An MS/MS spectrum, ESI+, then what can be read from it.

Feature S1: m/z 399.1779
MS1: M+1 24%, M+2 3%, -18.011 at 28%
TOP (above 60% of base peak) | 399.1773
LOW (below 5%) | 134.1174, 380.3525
Tentative composition C21H28NaO6+. This ion alone may not settle the call. It comes off at 18.6 min. Collision energy 23.

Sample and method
Organism or sample type: Homo sapiens
Mass spectrometer: Thermo Orbitrap Exploris 240
Preparation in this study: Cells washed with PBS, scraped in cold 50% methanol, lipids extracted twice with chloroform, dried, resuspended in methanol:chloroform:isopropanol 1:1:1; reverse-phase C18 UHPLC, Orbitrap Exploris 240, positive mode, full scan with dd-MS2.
Sample metadata: treatment: mock infection; time: 72 hours post infection; material: cultured fibroblast cells; strain: HFF-hTERT fibroblasts
Project: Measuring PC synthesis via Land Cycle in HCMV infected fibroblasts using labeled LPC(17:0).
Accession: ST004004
